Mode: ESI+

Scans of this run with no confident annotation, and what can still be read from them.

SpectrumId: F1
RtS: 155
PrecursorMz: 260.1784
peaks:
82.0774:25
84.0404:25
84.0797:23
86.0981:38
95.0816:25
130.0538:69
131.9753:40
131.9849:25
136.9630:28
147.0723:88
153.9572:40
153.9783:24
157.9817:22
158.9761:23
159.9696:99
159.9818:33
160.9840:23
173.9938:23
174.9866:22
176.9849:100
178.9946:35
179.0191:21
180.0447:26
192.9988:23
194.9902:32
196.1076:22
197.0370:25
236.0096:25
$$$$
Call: Small ions: 86.0981 C5H12N+, 84.0797 C5H10N+. Formula: undetermined. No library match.

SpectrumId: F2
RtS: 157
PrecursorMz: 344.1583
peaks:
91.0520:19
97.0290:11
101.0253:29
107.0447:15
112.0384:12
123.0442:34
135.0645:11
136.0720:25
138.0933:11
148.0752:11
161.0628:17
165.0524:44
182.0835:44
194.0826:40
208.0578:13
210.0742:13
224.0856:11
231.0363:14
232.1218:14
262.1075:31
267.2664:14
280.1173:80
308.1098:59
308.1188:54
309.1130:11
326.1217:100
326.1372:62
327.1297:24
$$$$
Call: Neutral losses: NH3 to 327.1297. Small ions: 138.0933 C8H12NO+. Formula: undetermined. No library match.

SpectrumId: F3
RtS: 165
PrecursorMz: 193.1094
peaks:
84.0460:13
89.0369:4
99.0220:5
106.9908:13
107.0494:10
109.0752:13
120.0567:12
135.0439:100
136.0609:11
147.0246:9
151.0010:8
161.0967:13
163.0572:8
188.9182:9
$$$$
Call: Formula candidates: C9H13N4O+, score 0.63. Under C9H13N4O+: fragment formulas: 120.0567 C6H6N3+, 109.0752 C6H9N2+, 107.0494 C7H7O+, 89.0369 C7H5+, 84.0460 C4H6NO+. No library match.

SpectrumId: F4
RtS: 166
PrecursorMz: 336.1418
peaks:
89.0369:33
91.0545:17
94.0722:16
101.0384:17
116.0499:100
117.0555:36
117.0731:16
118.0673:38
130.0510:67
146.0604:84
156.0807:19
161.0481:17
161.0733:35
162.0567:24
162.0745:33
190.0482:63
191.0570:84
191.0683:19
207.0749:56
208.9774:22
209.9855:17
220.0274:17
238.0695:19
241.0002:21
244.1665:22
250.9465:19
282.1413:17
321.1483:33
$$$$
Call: Formula candidates: C16H22N3O3S+, score 0.12. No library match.

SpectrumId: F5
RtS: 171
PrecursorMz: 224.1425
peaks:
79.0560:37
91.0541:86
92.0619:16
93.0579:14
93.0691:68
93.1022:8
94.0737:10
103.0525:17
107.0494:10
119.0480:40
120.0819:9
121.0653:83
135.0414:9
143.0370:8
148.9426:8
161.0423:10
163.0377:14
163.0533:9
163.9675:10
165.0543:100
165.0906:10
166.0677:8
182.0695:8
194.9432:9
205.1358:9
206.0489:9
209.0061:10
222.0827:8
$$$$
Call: Small ions: 79.0560 C6H7+. Formula candidates: C11H18N3O2+, score 0.14. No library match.

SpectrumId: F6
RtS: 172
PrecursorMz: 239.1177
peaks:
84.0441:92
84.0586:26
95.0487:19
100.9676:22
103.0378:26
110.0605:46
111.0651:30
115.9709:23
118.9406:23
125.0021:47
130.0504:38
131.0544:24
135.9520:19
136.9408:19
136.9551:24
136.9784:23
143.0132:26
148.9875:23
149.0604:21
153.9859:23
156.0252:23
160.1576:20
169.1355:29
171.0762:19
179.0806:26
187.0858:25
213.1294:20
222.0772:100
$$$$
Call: Small ions: 160.1576 C6H18N5+. Formula: undetermined. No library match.

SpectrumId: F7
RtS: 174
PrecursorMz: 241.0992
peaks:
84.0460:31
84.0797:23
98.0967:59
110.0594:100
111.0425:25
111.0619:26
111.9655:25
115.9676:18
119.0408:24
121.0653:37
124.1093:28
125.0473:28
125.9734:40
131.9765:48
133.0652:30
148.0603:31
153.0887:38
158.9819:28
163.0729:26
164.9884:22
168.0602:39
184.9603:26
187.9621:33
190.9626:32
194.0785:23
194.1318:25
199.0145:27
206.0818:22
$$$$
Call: Small ions: 98.0967 C6H12N+, 84.0797 C5H10N+, 84.0460 C4H6NO+. Formula: undetermined. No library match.

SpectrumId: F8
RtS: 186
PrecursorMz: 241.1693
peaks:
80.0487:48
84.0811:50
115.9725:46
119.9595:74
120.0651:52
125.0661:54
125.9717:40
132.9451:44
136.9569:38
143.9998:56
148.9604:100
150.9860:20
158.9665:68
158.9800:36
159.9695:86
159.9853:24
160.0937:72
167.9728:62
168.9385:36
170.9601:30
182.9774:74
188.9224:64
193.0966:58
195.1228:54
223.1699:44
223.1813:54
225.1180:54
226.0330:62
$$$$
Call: Small ions: 84.0811 C5H10N+. Formula: undetermined. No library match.

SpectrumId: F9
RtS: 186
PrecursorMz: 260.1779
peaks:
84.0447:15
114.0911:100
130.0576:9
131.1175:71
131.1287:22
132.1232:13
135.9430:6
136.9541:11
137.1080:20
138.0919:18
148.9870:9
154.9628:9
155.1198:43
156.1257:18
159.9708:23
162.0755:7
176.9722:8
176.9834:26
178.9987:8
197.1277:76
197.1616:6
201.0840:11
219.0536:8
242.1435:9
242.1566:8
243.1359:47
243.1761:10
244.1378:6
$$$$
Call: Small ions: 155.1198 C8H15N2O+, 137.1080 C8H13N2+, 131.1287 C5H15N4+. Formula: undetermined. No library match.

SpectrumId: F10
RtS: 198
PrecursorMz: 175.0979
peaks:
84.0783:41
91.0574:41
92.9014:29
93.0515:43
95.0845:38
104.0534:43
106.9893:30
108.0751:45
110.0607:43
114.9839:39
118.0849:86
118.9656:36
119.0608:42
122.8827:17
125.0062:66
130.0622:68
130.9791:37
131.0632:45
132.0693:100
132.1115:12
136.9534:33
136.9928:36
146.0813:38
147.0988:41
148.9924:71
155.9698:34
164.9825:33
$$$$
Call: Formula: undetermined. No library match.

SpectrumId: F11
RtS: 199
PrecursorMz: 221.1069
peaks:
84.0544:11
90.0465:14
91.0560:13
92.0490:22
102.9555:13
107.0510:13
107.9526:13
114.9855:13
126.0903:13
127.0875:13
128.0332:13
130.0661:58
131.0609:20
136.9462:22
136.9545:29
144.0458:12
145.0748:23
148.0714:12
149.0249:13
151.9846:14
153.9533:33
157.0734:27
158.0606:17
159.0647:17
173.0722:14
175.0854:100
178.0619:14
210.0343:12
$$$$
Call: Formula: undetermined. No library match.

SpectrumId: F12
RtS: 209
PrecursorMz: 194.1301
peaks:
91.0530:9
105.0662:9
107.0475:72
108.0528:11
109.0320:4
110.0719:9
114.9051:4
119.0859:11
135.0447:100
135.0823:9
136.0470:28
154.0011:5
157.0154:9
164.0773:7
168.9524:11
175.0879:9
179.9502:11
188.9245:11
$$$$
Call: Best ion formula, uncertain: C10H16N3O+. The call may need more than this one scan. Much of the strong signal is not assigned to this ion.

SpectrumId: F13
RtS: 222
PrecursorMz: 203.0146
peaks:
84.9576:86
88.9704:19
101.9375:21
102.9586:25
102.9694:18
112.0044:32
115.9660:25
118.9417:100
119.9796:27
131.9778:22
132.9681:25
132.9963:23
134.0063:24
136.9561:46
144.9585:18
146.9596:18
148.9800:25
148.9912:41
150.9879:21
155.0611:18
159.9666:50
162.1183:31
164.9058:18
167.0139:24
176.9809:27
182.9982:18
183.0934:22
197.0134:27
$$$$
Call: Neutral losses: 3 H2O to 148.9800. Small ions: 112.0044 C4H2NO3+. Formula: undetermined. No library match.

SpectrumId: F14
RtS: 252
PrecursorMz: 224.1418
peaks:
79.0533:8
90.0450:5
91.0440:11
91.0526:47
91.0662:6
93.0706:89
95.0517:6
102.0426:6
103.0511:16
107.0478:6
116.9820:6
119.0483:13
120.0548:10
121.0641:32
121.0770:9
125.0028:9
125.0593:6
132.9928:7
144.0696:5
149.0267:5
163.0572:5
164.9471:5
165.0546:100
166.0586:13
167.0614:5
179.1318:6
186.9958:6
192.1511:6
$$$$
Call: Small ions: 93.0706 C7H9+. Formula candidates: C11H18N3O2+, score 0.23. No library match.

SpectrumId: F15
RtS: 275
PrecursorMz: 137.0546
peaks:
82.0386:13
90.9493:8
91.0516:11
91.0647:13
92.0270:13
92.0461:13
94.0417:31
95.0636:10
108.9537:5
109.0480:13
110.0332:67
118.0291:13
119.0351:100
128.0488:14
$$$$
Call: Small ions: 109.0480 C3H9O4+. Formula: undetermined. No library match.

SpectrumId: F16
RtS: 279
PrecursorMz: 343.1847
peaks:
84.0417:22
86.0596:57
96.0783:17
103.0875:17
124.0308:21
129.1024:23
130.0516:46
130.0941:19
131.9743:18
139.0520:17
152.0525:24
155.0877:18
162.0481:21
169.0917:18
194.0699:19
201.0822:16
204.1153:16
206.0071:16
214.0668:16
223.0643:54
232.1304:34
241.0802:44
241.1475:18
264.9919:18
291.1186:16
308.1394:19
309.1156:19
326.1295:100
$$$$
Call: Small ions: 103.0875 C4H11N2O+, 86.0596 C4H8NO+. Formula: undetermined. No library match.

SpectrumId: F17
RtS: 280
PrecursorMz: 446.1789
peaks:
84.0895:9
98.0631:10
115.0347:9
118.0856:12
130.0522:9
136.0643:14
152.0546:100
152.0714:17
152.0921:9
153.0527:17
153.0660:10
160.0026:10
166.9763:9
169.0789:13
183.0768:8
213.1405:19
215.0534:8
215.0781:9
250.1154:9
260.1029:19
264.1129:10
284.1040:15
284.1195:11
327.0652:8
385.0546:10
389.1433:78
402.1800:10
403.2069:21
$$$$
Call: Neutral losses: C6H10O5 to 284.1195. Small ions: 118.0856 C5H12NO2+. Formula: undetermined. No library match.

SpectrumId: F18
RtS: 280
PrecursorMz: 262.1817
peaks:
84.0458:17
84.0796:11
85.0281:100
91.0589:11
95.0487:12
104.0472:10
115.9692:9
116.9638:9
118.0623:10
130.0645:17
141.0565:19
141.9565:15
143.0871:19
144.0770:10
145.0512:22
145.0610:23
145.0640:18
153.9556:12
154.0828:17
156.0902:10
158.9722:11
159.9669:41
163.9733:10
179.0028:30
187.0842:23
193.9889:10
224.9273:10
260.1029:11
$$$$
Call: Small ions: 84.0796 C5H10N+, 84.0458 C4H6NO+. Formula: undetermined. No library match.

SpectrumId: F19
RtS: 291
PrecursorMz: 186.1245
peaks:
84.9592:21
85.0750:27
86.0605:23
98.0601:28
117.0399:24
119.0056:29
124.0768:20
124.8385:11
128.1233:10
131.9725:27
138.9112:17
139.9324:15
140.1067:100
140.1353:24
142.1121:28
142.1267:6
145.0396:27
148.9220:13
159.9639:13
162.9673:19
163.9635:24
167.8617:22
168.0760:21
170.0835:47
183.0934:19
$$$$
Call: Small ions: 86.0605 C4H8NO+, 85.0750 C4H9N2+. Formula: undetermined. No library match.
